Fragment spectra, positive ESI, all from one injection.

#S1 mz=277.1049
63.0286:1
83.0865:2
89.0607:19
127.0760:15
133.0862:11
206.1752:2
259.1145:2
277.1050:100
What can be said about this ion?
By mass alone: 127.0760 C7H11O2+, 89.0607 C4H9O2+, 83.0865 C6H11+. Often a marker: 89.0607 (polyethylene glycol unit); isomers are possible. No formula scored well. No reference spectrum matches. RT = 1.7 min

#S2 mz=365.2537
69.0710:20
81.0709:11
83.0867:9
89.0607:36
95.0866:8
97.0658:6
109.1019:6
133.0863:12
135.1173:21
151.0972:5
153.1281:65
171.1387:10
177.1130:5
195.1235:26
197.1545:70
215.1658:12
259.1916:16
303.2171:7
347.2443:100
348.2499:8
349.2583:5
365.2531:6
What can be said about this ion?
By mass alone: 135.1173 C10H15+, 109.1019 C8H13+, 97.0658 C6H9O+, 95.0866 C7H11+, 89.0607 C4H9O2+, 83.0867 C6H11+, 81.0709 C6H9+, 69.0710 C5H9+. Often a marker: 89.0607 (polyethylene glycol unit); isomers are possible. No formula scored well. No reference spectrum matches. RT = 1.9 min

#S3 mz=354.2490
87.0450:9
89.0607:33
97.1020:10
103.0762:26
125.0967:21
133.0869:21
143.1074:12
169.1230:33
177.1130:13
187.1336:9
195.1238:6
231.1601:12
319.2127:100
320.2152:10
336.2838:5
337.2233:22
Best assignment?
By mass alone: 143.1074 C8H15O2+, 133.0869 C6H13O3+, 103.0762 C5H11O2+, 97.1020 C7H13+, 89.0607 C4H9O2+, 87.0450 C4H7O2+. Often a marker: 133.0869 (polyethylene glycol unit), 89.0607 (polyethylene glycol unit); isomers are possible. No formula scored well. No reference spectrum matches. RT = 2.0 min

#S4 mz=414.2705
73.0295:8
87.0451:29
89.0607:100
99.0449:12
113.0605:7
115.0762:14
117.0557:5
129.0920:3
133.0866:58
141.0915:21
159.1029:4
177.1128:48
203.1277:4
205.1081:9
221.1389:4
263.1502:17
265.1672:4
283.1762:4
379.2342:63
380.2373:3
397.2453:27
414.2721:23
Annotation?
By mass alone: 115.0762 C6H11O2+, 113.0605 C6H9O2+, 99.0449 C5H7O2+, 89.0607 C4H9O2+, 87.0451 C4H7O2+, 73.0295 C3H5O2+. Often a marker: 89.0607 (polyethylene glycol unit); isomers are possible. No formula scored well. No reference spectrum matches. RT = 2.0 min

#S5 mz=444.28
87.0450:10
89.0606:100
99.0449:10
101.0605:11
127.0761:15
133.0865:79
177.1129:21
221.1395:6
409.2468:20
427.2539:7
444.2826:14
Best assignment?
By mass alone: 127.0761 C7H11O2+, 101.0605 C5H9O2+, 99.0449 C5H7O2+, 89.0606 C4H9O2+, 87.0450 C4H7O2+. Often a marker: 89.0606 (polyethylene glycol unit); isomers are possible. No formula scored well. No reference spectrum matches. RT = 2.1 min

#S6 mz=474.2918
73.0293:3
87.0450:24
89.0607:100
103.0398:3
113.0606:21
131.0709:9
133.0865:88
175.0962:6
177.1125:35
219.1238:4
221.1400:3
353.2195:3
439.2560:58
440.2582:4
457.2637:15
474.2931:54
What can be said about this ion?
By mass alone: 113.0606 C6H9O2+, 89.0607 C4H9O2+, 87.0450 C4H7O2+. Often a marker: 89.0607 (polyethylene glycol unit); isomers are possible. No formula scored well. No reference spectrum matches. RT = 2.2 min

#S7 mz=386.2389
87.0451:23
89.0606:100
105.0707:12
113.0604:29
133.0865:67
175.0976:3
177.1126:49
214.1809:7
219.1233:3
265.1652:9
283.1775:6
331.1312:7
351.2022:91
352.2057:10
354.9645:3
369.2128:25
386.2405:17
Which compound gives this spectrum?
By mass alone: 113.0604 C6H9O2+, 105.0707 C8H9+, 89.0606 C4H9O2+, 87.0451 C4H7O2+. Often a marker: 89.0606 (polyethylene glycol unit); isomers are possible. No formula scored well. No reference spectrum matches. RT = 2.2 min

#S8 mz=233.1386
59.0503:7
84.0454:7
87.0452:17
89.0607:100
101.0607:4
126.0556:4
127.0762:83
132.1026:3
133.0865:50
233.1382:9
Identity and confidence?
By mass alone: 127.0762 C7H11O2+, 89.0607 C4H9O2+, 87.0452 C4H7O2+, 84.0454 C4H6NO+. Often a marker: 89.0607 (polyethylene glycol unit); isomers are possible. No formula scored well. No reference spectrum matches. RT = 2.5 min

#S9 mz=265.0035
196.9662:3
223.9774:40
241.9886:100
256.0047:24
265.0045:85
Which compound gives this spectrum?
Probably not a sample metabolite as such: iron adduct ion, FeC10H11NO4+. Estimated probability 0.57. RT = 3.9 min

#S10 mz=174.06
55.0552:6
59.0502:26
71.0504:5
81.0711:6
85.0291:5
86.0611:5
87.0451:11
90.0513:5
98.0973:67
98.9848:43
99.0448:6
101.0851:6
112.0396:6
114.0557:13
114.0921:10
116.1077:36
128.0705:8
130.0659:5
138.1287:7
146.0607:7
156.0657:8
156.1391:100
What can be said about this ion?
By mass alone: 114.0921 C6H12NO+, 114.0557 C5H8NO2+, 99.0448 C5H7O2+, 98.0973 C6H12N+, 87.0451 C4H7O2+, 81.0711 C6H9+, 59.0502 C3H7O+, 55.0552 C4H7+. No formula scored well. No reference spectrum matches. RT = 4.1 min

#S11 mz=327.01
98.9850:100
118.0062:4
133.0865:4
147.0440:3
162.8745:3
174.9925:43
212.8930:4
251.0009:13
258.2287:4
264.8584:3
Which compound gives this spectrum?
No formula scored well. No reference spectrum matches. RT = 4.4 min

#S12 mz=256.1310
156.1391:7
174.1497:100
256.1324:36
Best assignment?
By mass alone: 156.1391 C9H18NO+. No formula scored well. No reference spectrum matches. RT = 4.5 min

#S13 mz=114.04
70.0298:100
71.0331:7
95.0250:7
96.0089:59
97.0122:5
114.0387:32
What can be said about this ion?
No formula scored well. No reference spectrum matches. RT = 4.9 min

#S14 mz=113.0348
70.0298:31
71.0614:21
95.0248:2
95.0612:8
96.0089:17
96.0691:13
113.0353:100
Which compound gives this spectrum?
By mass alone: 96.0089 C4H2NO2+, 95.0248 C4H3N2O+, 70.0298 C3H4NO+. No formula scored well. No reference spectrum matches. RT = 5.2 min

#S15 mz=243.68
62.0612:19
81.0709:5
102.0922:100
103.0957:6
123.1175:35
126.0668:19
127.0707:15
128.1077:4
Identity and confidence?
No formula scored well. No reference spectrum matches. RT = 5.3 min

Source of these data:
Source: Mycobacterium_sp
Mass spectrometer: Q Exactive
Preparation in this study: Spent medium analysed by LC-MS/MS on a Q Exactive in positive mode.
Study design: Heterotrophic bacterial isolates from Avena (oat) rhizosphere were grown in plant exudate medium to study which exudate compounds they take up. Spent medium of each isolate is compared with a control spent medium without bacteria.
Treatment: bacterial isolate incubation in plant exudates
Strain: URHB0044
Material: spent medium
Method: Q Exactive, positive mode, LC-MS/MS
Project: Avena isolates exudates uptake
